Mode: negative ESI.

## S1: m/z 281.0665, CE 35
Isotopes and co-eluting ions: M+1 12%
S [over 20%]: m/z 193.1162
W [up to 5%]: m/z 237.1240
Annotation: Best ion formula, uncertain: C13H13O7-. A better scan would help confirm this. Much of the strong signal is not assigned to this ion. tR 41.4 min.

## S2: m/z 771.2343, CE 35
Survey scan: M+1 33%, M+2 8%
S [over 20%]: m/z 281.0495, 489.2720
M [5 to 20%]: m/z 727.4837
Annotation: Best ion formula, uncertain: C34H43O20-. A better scan would help confirm this. tR 41.5 min.

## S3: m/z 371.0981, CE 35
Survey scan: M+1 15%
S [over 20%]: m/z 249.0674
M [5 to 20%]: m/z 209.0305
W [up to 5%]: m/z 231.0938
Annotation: Ion formula C16H19O10-; adduct and structure open. A better scan would help confirm this. Much of the strong signal is not assigned to this ion. tR 41.5 min.

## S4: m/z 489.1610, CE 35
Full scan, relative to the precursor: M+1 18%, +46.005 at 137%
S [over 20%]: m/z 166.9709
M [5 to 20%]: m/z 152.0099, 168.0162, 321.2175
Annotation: Best ion formula, uncertain: C21H29O13-. A better scan would help confirm this. Much of the strong signal is not assigned to this ion. tR 41.5 min.

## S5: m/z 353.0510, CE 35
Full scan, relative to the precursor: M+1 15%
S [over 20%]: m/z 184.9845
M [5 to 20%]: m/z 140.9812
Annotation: Likely inorganic or metal-containing ion. Estimated probability 0.65. tR 41.6 min.

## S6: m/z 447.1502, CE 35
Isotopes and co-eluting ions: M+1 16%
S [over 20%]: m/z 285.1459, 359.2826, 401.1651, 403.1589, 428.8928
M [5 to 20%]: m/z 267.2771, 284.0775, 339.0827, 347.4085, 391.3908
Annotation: Best ion formula, uncertain: C19H27O12-. Much of the strong signal is not assigned to this ion. tR 41.6 min.

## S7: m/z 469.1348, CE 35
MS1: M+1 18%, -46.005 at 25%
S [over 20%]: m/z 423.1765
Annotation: Best ion formula, uncertain: C21H25O12-. A better scan would help confirm this. Much of the strong signal is not assigned to this ion. tR 41.7 min.

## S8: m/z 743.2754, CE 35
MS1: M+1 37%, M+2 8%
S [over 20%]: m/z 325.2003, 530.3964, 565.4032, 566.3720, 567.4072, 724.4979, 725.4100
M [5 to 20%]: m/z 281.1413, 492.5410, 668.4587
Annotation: Best ion formula, uncertain: C34H47O18-. A better scan would help confirm this. Much of the strong signal is not assigned to this ion. tR 41.8 min.

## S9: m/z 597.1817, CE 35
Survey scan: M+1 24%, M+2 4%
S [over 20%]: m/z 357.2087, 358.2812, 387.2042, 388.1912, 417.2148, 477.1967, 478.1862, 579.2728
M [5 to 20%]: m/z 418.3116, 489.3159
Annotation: Ion formula C27H33O15-; adduct and structure open. A better scan would help confirm this. tR 41.8 min.

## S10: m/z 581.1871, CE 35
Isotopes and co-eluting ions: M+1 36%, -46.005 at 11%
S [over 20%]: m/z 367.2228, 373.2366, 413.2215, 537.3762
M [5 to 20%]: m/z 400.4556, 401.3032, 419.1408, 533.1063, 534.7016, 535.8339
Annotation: Best ion formula, uncertain: C27H33O14-. tR 41.8 min.

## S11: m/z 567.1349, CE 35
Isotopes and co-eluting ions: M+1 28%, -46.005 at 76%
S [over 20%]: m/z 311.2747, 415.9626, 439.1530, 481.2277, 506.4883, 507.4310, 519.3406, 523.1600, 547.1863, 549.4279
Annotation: Best ion formula, uncertain: C25H27O15-. Much of the strong signal is not assigned to this ion. tR 41.9 min.

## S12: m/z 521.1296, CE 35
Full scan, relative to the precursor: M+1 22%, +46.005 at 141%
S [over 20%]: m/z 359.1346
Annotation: Best ion formula, uncertain: C24H25O13-. tR 42.0 min.

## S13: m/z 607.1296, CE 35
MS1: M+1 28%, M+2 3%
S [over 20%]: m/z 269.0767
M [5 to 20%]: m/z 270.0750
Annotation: Best ion formula, uncertain: C27H27O16-. A better scan would help confirm this. Much of the strong signal is not assigned to this ion. tR 42.1 min.

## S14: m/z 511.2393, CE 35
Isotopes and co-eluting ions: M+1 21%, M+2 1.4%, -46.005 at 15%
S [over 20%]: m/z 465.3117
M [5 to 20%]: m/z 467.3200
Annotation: Ion formula C22H39O13-; adduct and structure open. A better scan would help confirm this. Much of the strong signal is not assigned to this ion. tR 42.1 min.

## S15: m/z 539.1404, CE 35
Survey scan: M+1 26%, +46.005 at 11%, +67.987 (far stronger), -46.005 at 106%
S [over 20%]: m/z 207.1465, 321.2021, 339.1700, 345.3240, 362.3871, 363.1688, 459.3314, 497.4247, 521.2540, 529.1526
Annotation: Best ion formula, uncertain: C24H27O14-. A better scan would help confirm this. Much of the strong signal is not assigned to this ion. tR 42.1 min.

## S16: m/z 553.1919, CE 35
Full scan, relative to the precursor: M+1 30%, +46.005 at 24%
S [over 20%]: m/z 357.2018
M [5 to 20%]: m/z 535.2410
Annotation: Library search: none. Ranked ion formulas (unconfirmed): C20H34N4O12P- 0.10. tR 42.2 min.

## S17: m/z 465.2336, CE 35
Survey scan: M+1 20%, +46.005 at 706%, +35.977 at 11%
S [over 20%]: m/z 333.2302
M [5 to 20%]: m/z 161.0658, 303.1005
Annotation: Ion formula C21H37O11-; adduct and structure open. This ion alone may not settle the call. tR 42.3 min.

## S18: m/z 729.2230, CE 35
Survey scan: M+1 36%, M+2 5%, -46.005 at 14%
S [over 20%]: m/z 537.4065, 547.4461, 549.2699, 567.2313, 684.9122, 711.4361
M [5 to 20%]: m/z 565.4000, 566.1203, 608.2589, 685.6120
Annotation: Best ion formula, uncertain: C32H41O19-. A better scan would help confirm this. Much of the strong signal is not assigned to this ion. tR 42.4 min.

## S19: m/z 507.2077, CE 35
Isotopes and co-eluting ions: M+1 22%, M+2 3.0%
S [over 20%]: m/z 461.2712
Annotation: Best ion formula, uncertain: C22H35O13-. A better scan would help confirm this. Much of the strong signal is not assigned to this ion. tR 42.4 min.

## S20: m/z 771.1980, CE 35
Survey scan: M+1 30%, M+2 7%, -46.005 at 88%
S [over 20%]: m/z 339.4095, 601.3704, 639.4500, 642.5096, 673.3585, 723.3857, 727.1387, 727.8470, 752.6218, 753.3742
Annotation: Best ion formula, uncertain: C33H39O21-. Much of the strong signal is not assigned to this ion. tR 42.5 min.

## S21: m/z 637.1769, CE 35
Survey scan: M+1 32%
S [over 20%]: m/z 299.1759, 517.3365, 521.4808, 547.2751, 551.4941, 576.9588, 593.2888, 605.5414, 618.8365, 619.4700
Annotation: Best ion formula, uncertain: C29H33O16-. Much of the strong signal is not assigned to this ion. tR 42.6 min.

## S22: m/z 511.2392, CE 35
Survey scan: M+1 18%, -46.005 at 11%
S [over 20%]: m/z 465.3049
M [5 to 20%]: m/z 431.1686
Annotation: Best ion formula, uncertain: C22H39O13-. A better scan would help confirm this. Much of the strong signal is not assigned to this ion. tR 42.6 min.

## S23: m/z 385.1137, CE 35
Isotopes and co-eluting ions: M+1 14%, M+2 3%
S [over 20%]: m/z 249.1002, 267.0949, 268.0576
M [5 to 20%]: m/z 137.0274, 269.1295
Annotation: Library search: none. Ranked ion formulas (unconfirmed): C13H27N2O5P2S- 0.22. tR 42.7 min.

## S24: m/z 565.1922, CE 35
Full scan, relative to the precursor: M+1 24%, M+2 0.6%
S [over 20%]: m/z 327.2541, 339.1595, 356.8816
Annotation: Best ion formula, uncertain: C27H33O13-. Estimated probability 0.78. tR 42.7 min.
Assigned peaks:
339.1595 = C21H23O4-

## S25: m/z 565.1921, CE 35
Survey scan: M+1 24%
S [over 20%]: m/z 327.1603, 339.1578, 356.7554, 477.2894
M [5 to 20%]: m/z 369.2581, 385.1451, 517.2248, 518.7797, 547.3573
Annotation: Best ion formula, uncertain: C27H33O13-. A better scan would help confirm this. tR 43.2 min.

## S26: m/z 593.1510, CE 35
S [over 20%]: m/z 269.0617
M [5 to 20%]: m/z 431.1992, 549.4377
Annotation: Best ion formula, uncertain: C27H29O15-. A better scan would help confirm this. Estimated probability 0.70. The spectrum may be mixed. tR 43.2 min.
Ranked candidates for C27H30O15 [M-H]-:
Oroxin B, O=c1cc(-c2ccccc2)oc2cc(OC3OC(COC4OC(CO)C(O)C(O)C4O)C(O)C(O)C3O)c(O)c(O)c12 11%
Apigenin 7-O-glucosylglucoside, O=c1cc(-c2ccc(O)cc2)oc2cc(OC3OC(CO)C(OC4OC(CO)C(O)C(O)C4O)C(O)C3O)cc(O)c12 6%
Apigenin 7-allosyl-(1->2)-glucoside, O=c1cc(-c2ccc(O)cc2)oc2cc(OC3OC(CO)C(O)C(O)C3OC3OC(CO)C(O)C(O)C3O)cc(O)c12 6%
apigenin-7-O-gentiobioside, O=c1cc(-c2ccc(O)cc2)oc2cc(OC3OC(COC4OC(CO)C(O)C(O)C4O)C(O)C(O)C3O)cc(O)c12 3%
O=c1cc(-c2ccccc2)oc2cc(OC3OC(CO)C(OC4OC(CO)C(O)C(O)C4O)C(O)C3O)c(O)c(O)c12 3%
something else 71%

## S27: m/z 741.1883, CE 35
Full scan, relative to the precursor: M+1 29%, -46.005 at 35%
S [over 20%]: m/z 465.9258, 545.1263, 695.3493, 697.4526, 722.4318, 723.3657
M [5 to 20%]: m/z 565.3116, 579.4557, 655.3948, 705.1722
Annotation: Best ion formula, uncertain: C32H37O20-. A better scan would help confirm this. Much of the strong signal is not assigned to this ion. tR 43.3 min.

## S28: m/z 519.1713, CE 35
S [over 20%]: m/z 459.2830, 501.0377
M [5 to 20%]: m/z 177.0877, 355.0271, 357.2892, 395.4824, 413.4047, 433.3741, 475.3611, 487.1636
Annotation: Best ion formula, uncertain: C22H31O14-. Much of the strong signal is not assigned to this ion. The spectrum may be mixed. tR 43.3 min.

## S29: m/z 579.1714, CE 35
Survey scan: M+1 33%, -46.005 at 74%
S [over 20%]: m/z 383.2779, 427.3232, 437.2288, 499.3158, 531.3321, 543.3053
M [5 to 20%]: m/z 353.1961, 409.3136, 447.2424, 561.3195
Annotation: Best ion formula, uncertain: C27H31O14-. Much of the strong signal is not assigned to this ion. tR 43.4 min.

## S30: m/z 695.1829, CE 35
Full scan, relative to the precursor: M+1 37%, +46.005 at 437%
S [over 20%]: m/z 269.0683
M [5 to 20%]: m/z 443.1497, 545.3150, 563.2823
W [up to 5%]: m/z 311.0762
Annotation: Best ion formula, uncertain: C31H35O18-. This ion alone may not settle the call. tR 43.4 min.

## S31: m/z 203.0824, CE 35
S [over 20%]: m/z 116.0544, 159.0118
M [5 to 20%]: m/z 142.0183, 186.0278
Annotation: Best ion formula, uncertain: C11H11N2O2-. Much of the strong signal is not assigned to this ion. The spectrum may be mixed. tR 43.7 min.

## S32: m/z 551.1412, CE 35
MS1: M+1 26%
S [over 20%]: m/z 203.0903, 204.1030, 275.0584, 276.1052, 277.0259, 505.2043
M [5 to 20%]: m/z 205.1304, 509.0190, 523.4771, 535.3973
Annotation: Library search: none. Ranked ion formulas (unconfirmed): C26H23N4O10- 0.13. tR 43.9 min.

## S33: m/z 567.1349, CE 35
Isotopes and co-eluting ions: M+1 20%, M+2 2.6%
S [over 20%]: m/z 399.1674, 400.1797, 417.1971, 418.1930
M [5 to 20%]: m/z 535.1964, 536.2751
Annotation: Ion formula C25H27O15-; adduct and structure open. A better scan would help confirm this. Much of the strong signal is not assigned to this ion. tR 43.9 min.

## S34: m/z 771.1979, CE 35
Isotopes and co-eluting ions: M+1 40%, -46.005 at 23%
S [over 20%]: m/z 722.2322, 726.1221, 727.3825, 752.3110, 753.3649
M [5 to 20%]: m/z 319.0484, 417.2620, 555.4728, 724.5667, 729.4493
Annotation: Best ion formula, uncertain: C33H39O21-. Much of the strong signal is not assigned to this ion. tR 44.2 min.

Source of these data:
Listed for the study as a whole: Petroselinum crispum, blank sample
MS platform: LTQ-FT (Thermo Fisher Scientific)
Sample metadata: organism: Petroselinum crispum; cultivar: Paramount; treatment: cultivation shelf grown
Project: LC-MS analysis of parsley
